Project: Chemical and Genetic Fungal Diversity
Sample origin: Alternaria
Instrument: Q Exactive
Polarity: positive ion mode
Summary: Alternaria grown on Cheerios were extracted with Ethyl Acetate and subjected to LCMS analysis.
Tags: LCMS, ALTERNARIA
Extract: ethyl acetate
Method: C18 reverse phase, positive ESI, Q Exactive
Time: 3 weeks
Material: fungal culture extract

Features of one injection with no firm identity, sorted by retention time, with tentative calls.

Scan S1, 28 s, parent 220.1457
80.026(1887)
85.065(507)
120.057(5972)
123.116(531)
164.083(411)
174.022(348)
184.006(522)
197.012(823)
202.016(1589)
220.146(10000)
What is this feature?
Ion C11H23ClNO+, likely [M+H]+ of C11H22ClNO; structure open.
Ranked candidates for C11H22ClNO [M+H]+: CC1(C)CC(O)CC(C)(C)N1CCCl (in silico) (0.13); not listed (0.87)
Annotated peaks: m/z 220.146 C11H23ClNO+ (precursor); m/z 164.083 C7H15ClNO+ (C4H8 lost); m/z 123.116 C9H15+ (C2H8ClNO lost); m/z 120.057 C5H11ClN+; m/z 85.065 C5H9O+; m/z 80.026 C2H7ClN+

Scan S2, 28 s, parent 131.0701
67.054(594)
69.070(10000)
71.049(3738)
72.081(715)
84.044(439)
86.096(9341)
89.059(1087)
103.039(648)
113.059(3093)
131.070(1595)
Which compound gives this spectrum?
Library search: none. No confident formula. Precursor loses H2O to 113.059, C2H2O to 89.059, C2H4O2 to 71.049. Low-mass fragments fit 113.059 C6H9O2+, 103.039 C4H7O3+, 89.059 C4H9O2+, 71.049 C4H7O+, 69.070 C5H9+, 67.054 C5H7+.

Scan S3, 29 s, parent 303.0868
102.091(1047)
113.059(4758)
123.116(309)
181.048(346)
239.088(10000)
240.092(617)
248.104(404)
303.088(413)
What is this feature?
Ion formula probably C16H15O6+. This scan alone may not settle the call. Some main peaks are unassigned, so the spectrum may be mixed.

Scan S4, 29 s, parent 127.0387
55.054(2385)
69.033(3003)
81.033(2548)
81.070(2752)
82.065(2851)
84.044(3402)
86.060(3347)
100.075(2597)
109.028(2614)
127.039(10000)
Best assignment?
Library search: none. No confident formula. Precursor loses H2O to 109.028, CH2O2 to 81.033. Low-mass fragments fit 109.028 C6H5O2+, 81.033 C5H5O+, 69.033 C4H5O+, 55.054 C4H7+.

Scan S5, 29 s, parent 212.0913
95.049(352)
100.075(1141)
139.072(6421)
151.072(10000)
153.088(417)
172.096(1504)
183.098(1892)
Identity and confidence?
Ion formula probably C10H14NO4+. This scan alone may not settle the call. Some main peaks are unassigned, so the spectrum may be mixed.

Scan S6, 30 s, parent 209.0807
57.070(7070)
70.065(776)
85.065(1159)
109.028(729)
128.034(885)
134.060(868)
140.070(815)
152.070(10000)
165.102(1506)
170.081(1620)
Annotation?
Ion formula probably C11H13O4+. This scan alone may not settle the call. Some main peaks are unassigned, so the spectrum may be mixed.

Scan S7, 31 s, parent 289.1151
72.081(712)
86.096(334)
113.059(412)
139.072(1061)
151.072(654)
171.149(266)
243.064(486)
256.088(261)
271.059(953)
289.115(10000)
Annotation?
Ion formula probably C13H18N2NaO4+.
Annotated peaks: m/z 289.115 C13H18N2NaO4+ (precursor); m/z 151.072 C7H12NaO2+; m/z 139.072 C6H12NaO2+; m/z 113.059 C6H9O2+; m/z 86.096 C5H12N+; m/z 72.081 C4H10N+

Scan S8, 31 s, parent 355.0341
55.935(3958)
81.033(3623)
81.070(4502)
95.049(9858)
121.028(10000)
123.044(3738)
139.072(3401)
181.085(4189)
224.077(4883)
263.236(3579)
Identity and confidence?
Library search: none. No confident formula. Low-mass fragments fit 123.044 C7H7O2+, 95.049 C6H7O+, 81.070 C6H9+, 81.033 C5H5O+.

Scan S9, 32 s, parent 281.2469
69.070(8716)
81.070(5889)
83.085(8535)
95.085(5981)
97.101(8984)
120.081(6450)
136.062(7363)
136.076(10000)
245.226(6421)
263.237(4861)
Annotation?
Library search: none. No confident formula. Precursor loses H2O to 263.237, 2 H2O to 245.226. Low-mass fragments fit 97.101 C7H13+, 95.085 C7H11+, 83.085 C6H11+, 81.070 C6H9+, 69.070 C5H9+.

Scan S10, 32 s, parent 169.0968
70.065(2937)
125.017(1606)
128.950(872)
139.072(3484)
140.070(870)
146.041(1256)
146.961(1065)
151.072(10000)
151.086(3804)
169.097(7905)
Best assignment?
Ion formula probably C8H13N2O2+.

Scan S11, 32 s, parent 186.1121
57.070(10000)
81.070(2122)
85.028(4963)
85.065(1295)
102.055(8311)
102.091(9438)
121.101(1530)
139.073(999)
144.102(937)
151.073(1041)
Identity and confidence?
Ion C9H16NO3+, likely [M+H]+ of C9H15NO3; structure open.
Ranked candidates for C9H15NO3 [M+H]+: CC(=O)CC(=O)NC(=O)CC(C)C (in silico) (0.07); 2-methyl-N-(3-oxobutanoyl)butanamide, CCC(C)C(=O)NC(=O)CC(C)=O (0.06); N-(3-oxobutanoyl)pentanamide, CCCCC(=O)NC(=O)CC(C)=O (0.04); not listed (0.83)
Annotated peaks: m/z 144.102 C7H14NO2+ (C2H2O lost); m/z 102.091 C5H12NO+ (C4H4O2 lost); m/z 102.055 C4H8NO2+ (C5H8O lost); m/z 85.065 C5H9O+; m/z 85.028 C4H5O2+; m/z 81.070 C6H9+; m/z 57.070 C4H9+

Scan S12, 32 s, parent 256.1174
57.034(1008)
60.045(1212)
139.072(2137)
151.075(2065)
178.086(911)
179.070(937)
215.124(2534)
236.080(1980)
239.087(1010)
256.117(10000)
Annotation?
The ion is C12H18NO5+.
Annotated peaks: m/z 256.117 C12H18NO5+ (precursor); m/z 179.070 C10H11O3+ (C2H7NO2 lost); m/z 178.086 C10H12NO2+ (C2H6O3 lost); m/z 151.075 C9H11O2+; m/z 60.045 C2H6NO+; m/z 57.034 C3H5O+

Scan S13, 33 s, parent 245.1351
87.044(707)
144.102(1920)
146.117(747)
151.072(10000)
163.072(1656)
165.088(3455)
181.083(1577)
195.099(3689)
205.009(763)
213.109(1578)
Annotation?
Ion formula probably C8H17N6O3+. This scan alone may not settle the call.
Ranked candidates for C8H16N6O3 [M+H]+: COCNc1nc(NCO)nc(NCOC)n1 (0.25); COCN(COC)c1nc(N)nc(NCO)n1 (0.11); not listed (0.64)
Annotated peaks: m/z 213.109 C7H13N6O2+ (CH4O lost); m/z 195.099 C7H11N6O+ (CH6O2 lost); m/z 181.083 C6H9N6O+ (C2H8O2 lost); m/z 165.088 C6H9N6+ (C2H8O3 lost); m/z 163.072 C6H7N6+ (C2H10O3 lost); m/z 87.044 C4H7O2+

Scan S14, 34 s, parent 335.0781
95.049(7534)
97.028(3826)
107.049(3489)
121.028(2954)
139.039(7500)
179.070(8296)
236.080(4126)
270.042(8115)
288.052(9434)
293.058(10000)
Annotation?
Reads as metal adduct ion.

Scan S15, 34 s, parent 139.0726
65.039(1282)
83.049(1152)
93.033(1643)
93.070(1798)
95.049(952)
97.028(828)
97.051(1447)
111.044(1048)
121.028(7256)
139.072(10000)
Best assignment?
The ion is C4H7N6+. This scan alone may not settle the call.

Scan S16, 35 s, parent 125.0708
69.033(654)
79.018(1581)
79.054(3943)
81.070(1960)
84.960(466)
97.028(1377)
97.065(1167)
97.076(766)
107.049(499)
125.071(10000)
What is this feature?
Ion C6H9N2O+, likely [M+H]+ of C6H8N2O; structure open.

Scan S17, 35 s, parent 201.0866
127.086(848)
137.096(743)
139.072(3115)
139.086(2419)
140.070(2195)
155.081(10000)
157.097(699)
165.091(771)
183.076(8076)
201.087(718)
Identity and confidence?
Ion C8H13N2O4+, likely [M+H]+ of C8H12N2O4; structure open.
Annotated peaks: m/z 201.087 C8H13N2O4+ (precursor); m/z 183.076 C8H11N2O3+ (H2O lost); m/z 157.097 C7H13N2O2+ (CO2 lost); m/z 155.081 C7H11N2O2+ (CH2O2 lost); m/z 140.070 C7H10NO2+ (CH3NO2 lost); m/z 139.086 C7H11N2O+ (CH2O3 lost); m/z 127.086 C6H11N2O+ (C2H2O3 lost)

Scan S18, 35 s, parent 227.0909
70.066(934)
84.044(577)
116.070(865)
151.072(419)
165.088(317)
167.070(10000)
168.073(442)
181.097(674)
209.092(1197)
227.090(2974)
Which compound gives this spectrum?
Ion C11H15O5+, likely [M+H]+ of C11H14O5; structure open. This scan alone may not settle the call.
Annotated peaks: m/z 227.090 C11H15O5+ (precursor); m/z 167.070 C9H11O3+ (C2H4O2 lost)

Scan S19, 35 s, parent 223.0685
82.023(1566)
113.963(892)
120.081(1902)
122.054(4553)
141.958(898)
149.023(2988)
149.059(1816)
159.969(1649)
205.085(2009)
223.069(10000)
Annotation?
The ion is C8H12N2NaO4+. This ion alone may not settle the call.

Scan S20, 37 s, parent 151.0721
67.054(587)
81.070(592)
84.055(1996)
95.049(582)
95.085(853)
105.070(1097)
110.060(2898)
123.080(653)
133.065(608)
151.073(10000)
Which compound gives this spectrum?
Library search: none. No confident formula. Low-mass fragments fit 110.060 C6H8NO+, 95.085 C7H11+, 95.049 C6H7O+, 84.055 C3H6N3+, 81.070 C6H9+, 67.054 C5H7+.

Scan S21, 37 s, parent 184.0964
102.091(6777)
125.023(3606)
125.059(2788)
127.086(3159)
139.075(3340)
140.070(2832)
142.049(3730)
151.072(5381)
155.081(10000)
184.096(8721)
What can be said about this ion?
The ion is C9H14NO3+.
Annotated peaks: m/z 184.096 C9H14NO3+ (precursor); m/z 142.049 C6H8NO3+ (C3H6 lost); m/z 140.070 C7H10NO2+ (C2H4O lost); m/z 139.075 C8H11O2+ (CH3NO lost); m/z 125.059 C7H9O2+ (C2H5NO lost); m/z 125.023 C6H5O3+ (C3H9N lost); m/z 102.091 C5H12NO+ (C4H2O2 lost)

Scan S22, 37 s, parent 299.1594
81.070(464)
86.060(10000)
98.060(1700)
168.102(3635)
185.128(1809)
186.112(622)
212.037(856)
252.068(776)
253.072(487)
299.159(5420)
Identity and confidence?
Ion formula probably C14H23N2O5+.
Annotated peaks: m/z 299.159 C14H23N2O5+ (precursor); m/z 186.112 C9H16NO3+; m/z 185.128 C9H17N2O2+; m/z 168.102 C9H14NO2+; m/z 98.060 C5H8NO+; m/z 86.060 C4H8NO+; m/z 81.070 C6H9+

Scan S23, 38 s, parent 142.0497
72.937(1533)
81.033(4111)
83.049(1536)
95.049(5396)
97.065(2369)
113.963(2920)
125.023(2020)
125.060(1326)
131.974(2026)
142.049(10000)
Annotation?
The ion is C6H8NO3+. This scan alone may not settle the call.

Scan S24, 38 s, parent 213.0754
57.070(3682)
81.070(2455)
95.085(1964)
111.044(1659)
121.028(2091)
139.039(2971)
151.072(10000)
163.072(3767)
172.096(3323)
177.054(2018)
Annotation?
The ion is C10H13O5+.
Annotated peaks: m/z 177.054 C10H9O3+ (2 H2O lost); m/z 139.039 C7H7O3+ (C3H6O2 lost); m/z 121.028 C7H5O2+ (C3H8O3 lost); m/z 111.044 C6H7O2+; m/z 95.085 C7H11+; m/z 81.070 C6H9+; m/z 57.070 C4H9+

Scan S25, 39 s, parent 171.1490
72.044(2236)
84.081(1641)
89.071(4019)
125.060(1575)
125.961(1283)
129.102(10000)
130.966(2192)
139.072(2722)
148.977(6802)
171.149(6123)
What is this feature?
Ion C9H19N2O+, likely [M+H]+ of C9H18N2O; structure open.
Ranked candidates for C9H18N2O [M+H]+: 3-Cyclohexyl-1,1-dimethylurea, CN(C)C(=O)NC1CCCCC1 (0.18); not listed (0.82)
Annotated peaks: m/z 171.149 C9H19N2O+ (precursor); m/z 129.102 C6H13N2O+ (C3H6 lost); m/z 89.071 C3H9N2O+ (C6H10 lost); m/z 84.081 C5H10N+ (C4H9NO lost); m/z 72.044 C3H6NO+ (C6H13N lost)

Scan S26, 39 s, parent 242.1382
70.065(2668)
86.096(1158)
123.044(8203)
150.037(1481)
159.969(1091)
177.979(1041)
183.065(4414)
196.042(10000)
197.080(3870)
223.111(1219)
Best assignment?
Ion formula probably C12H20NO4+.
Annotated peaks: m/z 197.080 C10H13O4+ (C2H7N lost); m/z 183.065 C9H11O4+ (C3H9N lost); m/z 123.044 C7H7O2+

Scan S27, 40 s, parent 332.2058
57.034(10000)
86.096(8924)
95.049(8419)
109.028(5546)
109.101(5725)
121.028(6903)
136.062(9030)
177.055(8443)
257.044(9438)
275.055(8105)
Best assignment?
Ion formula probably C16H30NO6+. This scan alone may not settle the call.
Annotated peaks: m/z 177.055 C10H9O3+; m/z 121.028 C7H5O2+; m/z 109.101 C8H13+; m/z 109.028 C6H5O2+; m/z 95.049 C6H7O+; m/z 57.034 C3H5O+

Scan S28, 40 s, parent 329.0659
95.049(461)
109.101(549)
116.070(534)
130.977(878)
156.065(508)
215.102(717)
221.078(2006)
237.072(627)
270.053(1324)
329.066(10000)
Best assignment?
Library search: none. No confident formula. Low-mass fragments fit 156.065 C7H10NO3+, 116.070 C5H10NO2+, 109.101 C8H13+, 95.049 C6H7O+.

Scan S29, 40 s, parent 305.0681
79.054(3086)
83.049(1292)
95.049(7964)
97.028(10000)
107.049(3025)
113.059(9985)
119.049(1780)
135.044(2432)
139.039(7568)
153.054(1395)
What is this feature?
Ion C12H17O7S+, likely [M+H]+ of C12H16O7S; structure open. This ion alone may not settle the call.
Annotated peaks: m/z 153.054 C8H9O3+; m/z 139.039 C7H7O3+; m/z 135.044 C8H7O2+; m/z 119.049 C8H7O+; m/z 113.059 C6H9O2+; m/z 107.049 C7H7O+; m/z 97.028 C5H5O2+; m/z 95.049 C6H7O+; m/z 83.049 C5H7O+; m/z 79.054 C6H7+

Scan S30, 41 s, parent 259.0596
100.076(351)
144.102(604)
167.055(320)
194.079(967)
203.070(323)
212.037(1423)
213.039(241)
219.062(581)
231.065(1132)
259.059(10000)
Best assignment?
The ion is C14H11O5+. This scan alone may not settle the call.
